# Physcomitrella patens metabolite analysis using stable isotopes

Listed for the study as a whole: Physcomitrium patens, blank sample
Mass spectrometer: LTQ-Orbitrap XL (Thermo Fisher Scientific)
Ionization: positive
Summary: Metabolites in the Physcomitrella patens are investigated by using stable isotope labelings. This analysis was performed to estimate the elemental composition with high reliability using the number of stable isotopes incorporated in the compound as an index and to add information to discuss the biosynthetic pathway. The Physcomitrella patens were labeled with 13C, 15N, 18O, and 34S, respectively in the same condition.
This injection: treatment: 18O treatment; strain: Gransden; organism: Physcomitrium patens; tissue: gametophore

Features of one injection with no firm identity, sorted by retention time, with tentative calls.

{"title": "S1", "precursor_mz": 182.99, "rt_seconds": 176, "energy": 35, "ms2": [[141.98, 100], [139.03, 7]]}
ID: Likely inorganic or metal-containing ion.

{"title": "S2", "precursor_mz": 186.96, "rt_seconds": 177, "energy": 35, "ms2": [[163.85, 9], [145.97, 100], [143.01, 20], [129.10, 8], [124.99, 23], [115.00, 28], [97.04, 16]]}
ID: Likely inorganic or metal-containing ion.

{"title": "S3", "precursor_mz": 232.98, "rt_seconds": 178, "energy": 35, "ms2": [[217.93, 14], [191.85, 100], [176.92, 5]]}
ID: Likely inorganic or metal-containing ion.

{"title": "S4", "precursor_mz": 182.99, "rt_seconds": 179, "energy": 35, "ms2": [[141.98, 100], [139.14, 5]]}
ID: Likely inorganic or metal-containing ion.

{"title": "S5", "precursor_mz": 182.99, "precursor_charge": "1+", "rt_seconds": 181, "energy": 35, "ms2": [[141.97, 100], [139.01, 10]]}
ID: Likely inorganic or metal-containing ion.

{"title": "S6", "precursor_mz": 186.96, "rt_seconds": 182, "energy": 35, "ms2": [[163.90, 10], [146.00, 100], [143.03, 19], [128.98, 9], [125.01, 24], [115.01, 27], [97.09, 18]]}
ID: Likely inorganic or metal-containing ion. A better scan would help confirm this.

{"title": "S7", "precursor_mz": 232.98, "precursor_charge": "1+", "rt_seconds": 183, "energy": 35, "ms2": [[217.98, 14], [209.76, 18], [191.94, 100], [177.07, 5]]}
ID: Likely inorganic or metal-containing ion.

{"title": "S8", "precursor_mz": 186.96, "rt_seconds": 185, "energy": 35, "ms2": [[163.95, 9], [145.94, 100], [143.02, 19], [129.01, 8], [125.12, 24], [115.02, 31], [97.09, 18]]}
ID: Likely inorganic or metal-containing ion. A better scan would help confirm this.

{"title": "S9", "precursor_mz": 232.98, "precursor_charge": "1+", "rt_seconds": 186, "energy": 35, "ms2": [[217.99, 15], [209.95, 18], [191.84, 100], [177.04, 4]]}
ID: Likely inorganic or metal-containing ion.

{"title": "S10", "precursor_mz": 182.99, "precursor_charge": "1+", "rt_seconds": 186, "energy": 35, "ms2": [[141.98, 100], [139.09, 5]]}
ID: Likely inorganic or metal-containing ion.

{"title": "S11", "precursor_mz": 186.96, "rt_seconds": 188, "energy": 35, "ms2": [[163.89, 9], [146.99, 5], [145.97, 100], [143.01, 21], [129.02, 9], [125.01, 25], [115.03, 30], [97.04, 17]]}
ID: Likely inorganic or metal-containing ion. A better scan would help confirm this.

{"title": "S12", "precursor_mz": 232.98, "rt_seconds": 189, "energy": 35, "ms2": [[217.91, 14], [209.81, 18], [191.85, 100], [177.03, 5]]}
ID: Likely inorganic or metal-containing ion.

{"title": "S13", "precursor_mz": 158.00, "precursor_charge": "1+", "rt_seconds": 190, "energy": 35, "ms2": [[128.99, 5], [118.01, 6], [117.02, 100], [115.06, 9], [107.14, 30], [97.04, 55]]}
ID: Likely inorganic or metal-containing ion. A better scan would help confirm this.

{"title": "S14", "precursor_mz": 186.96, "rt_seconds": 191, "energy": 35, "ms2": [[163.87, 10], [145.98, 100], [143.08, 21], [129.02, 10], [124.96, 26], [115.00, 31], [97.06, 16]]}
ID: Likely inorganic or metal-containing ion. A better scan would help confirm this.

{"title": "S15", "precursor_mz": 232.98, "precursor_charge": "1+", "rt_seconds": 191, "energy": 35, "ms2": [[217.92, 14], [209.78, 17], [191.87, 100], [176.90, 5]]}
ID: Likely inorganic or metal-containing ion. A better scan would help confirm this.

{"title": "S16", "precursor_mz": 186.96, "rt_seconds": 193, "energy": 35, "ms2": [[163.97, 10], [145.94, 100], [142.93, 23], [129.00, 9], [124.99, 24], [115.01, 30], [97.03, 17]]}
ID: Likely inorganic or metal-containing ion. A better scan would help confirm this.

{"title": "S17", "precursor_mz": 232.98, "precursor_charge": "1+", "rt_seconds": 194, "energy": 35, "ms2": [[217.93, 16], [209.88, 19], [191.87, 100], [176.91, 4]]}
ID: Likely inorganic or metal-containing ion.

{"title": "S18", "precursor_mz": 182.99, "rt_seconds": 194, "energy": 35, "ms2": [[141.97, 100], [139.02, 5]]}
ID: Likely inorganic or metal-containing ion.

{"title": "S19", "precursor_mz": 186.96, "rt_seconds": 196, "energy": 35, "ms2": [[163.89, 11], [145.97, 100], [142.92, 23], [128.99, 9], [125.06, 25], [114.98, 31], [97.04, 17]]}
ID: Likely inorganic or metal-containing ion. A better scan would help confirm this.

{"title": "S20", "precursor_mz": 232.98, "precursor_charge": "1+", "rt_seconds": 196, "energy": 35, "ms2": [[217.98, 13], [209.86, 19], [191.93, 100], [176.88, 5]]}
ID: Likely inorganic or metal-containing ion.

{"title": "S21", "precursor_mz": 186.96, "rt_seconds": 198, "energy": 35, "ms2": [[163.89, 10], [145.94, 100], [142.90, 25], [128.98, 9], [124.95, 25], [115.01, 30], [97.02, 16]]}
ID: Likely inorganic or metal-containing ion.

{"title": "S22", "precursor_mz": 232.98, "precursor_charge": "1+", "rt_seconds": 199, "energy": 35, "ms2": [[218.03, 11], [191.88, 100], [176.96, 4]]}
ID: Likely inorganic or metal-containing ion. A better scan would help confirm this.

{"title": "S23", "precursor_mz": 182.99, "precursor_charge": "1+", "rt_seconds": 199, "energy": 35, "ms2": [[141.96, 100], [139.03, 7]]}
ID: Likely inorganic or metal-containing ion.

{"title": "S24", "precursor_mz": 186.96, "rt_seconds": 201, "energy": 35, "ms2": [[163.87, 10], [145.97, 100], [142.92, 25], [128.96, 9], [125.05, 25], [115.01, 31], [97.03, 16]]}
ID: Likely inorganic or metal-containing ion. A better scan would help confirm this.

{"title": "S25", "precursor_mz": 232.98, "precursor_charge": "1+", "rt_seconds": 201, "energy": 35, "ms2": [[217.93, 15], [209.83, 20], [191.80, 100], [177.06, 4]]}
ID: Likely inorganic or metal-containing ion.

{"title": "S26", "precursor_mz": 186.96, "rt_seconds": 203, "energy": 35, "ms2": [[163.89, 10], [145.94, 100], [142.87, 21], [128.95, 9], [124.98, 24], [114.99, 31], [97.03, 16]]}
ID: Likely inorganic or metal-containing ion.

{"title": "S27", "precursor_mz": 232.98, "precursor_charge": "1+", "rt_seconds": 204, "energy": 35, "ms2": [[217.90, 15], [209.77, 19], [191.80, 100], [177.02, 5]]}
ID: Likely inorganic or metal-containing ion.

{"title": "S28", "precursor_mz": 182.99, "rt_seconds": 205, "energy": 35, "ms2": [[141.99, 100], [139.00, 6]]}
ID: Likely inorganic or metal-containing ion.

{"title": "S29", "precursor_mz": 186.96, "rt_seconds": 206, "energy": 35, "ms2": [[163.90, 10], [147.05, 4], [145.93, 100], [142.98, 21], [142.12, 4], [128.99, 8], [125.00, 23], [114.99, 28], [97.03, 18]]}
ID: Likely inorganic or metal-containing ion. A better scan would help confirm this.

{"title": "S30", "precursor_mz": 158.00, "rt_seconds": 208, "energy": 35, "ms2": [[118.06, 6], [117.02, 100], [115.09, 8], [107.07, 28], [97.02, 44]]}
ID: Likely inorganic or metal-containing ion. A better scan would help confirm this.

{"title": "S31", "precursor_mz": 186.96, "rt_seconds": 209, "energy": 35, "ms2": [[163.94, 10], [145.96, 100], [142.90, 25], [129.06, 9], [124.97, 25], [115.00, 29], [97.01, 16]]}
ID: Likely inorganic or metal-containing ion. A better scan would help confirm this.

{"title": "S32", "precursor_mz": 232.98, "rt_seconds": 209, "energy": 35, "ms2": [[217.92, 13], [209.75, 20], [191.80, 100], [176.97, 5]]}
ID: Likely inorganic or metal-containing ion. A better scan would help confirm this.

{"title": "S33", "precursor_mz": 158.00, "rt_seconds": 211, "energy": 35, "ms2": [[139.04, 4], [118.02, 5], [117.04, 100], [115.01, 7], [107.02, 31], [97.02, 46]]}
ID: Likely inorganic or metal-containing ion. A better scan would help confirm this.

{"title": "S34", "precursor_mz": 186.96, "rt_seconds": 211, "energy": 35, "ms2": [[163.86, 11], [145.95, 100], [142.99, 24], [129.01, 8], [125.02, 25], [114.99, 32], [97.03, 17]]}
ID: Likely inorganic or metal-containing ion. A better scan would help confirm this.
